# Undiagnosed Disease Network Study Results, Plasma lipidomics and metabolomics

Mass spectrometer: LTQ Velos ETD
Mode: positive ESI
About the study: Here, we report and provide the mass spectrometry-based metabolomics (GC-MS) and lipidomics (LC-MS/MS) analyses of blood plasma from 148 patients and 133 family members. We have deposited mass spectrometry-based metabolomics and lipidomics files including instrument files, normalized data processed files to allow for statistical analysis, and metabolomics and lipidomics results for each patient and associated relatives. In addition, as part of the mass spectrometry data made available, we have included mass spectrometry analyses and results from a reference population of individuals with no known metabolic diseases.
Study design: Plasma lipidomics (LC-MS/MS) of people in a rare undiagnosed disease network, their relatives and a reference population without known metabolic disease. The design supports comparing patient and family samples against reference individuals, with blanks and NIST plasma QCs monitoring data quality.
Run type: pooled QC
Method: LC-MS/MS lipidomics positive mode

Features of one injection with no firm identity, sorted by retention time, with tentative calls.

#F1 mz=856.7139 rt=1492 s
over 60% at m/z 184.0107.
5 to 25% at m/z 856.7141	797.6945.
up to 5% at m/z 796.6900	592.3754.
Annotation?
Best ion formula, uncertain: C50H99NO7P+. This scan alone may not settle the call. Much of the strong signal is not assigned to this ion.

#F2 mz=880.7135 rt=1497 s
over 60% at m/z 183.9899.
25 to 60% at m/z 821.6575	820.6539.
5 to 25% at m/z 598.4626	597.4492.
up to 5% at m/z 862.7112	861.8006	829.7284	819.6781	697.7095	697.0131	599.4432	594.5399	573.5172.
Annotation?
Best ion formula, uncertain: C52H99NO7P+. This scan alone may not settle the call.

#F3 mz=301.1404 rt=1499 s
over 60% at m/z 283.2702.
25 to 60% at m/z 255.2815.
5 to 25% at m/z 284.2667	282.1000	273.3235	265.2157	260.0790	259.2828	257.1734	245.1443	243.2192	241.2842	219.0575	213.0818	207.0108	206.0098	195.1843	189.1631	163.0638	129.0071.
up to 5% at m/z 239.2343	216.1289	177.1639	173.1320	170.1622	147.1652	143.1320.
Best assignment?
Best ion formula, uncertain: C16H22NaO4+. This scan alone may not settle the call. Much of the strong signal is not assigned to this ion.

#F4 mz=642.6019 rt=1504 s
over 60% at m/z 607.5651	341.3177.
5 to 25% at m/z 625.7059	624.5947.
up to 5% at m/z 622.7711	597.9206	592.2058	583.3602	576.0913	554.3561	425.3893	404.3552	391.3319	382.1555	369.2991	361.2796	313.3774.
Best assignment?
Best ion formula, uncertain: C39H80NO5+.

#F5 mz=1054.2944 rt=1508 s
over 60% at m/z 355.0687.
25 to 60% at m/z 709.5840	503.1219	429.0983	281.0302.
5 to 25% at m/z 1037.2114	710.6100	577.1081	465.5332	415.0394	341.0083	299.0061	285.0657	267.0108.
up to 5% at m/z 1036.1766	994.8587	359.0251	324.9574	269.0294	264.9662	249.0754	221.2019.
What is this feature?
Likely siloxane background ion. This scan alone may not settle the call. Estimated probability 0.93.

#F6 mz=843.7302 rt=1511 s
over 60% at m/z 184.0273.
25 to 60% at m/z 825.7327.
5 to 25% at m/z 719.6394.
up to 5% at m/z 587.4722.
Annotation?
The ion is C49H100N2O6P+. This scan alone may not settle the call.

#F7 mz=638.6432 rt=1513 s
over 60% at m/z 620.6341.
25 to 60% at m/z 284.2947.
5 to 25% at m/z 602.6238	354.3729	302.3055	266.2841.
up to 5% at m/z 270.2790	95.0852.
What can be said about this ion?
Probably Cer 41:0;O2, C41H83NO3, as [M+H]+. Estimated probability 0.82.
Assigned peaks: m/z 266.2841 C18H36N+ | m/z 284.2947 C18H38NO+ | m/z 302.3055 C18H40NO2+ | m/z 354.3729 C23H48NO+ | m/z 602.6238 C41H80NO+ (2 H2O lost) | m/z 620.6341 C41H82NO2+ (H2O lost)

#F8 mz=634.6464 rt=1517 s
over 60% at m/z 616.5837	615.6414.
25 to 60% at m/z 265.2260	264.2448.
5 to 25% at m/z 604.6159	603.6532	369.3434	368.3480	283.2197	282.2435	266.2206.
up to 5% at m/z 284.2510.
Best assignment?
Best ion formula, uncertain: C42H84NO2+. This scan alone may not settle the call. Much of the strong signal is not assigned to this ion.

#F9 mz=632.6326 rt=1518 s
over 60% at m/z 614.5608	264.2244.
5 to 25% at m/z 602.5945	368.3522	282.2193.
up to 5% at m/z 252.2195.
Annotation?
Best ion formula, uncertain: C42H82NO2+. This scan alone may not settle the call. Much of the strong signal is not assigned to this ion.

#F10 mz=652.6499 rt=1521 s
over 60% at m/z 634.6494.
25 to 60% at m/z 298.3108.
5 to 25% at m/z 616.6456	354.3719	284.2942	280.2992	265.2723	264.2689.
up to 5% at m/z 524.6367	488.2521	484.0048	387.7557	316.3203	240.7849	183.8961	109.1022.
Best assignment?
Best ion formula, uncertain: C42H84NO3+. The selected precursor is its M+2 isotope peak.

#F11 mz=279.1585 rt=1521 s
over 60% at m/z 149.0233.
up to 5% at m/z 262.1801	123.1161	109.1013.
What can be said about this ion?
Tentatively Dibutyl phthalate, CCCCOC(=O)c1ccccc1C(=O)OCCCC or a related isomer (C16H22O4, [M+H]+). Likely class: Benzene and substituted derivatives. Estimated probability 0.52.
Assigned peaks: m/z 149.0233 C8H5O3+
Chance of each structure for C16H22O4 [M+H]+: Dibutyl phthalate, CCCCOC(=O)c1ccccc1C(=O)OCCCC, p=52% | Diisobutyl phthalate, CC(C)COC(=O)c1ccccc1C(=O)OCC(C)C, p=7% | MEHP, CCCCC(CC)COC(=O)c1ccccc1C(=O)O, p=5% | none of these, p=36%

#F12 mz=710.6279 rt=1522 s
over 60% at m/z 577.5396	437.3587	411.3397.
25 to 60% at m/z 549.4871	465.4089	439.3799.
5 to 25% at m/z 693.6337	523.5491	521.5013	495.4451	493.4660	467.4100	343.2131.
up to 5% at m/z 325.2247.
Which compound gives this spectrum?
The ion is C43H84NO6+. This scan alone may not settle the call.

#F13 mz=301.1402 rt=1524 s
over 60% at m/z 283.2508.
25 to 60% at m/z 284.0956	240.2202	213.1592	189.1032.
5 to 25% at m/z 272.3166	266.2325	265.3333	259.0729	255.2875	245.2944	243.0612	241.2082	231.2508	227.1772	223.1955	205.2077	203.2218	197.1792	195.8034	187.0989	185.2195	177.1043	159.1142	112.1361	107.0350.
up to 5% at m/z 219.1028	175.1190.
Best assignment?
Best ion formula, uncertain: C16H22NaO4+. This scan alone may not settle the call. Much of the strong signal is not assigned to this ion.

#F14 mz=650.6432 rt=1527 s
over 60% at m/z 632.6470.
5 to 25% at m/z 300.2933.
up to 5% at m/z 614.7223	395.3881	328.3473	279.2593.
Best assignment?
The ion is C42H84NO3+. This scan alone may not settle the call. Much of the strong signal is not assigned to this ion.

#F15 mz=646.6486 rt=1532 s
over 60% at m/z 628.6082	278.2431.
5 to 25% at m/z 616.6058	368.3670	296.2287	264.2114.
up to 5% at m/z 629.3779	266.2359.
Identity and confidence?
The ion is C43H84NO2+. This scan alone may not settle the call. Much of the strong signal is not assigned to this ion.
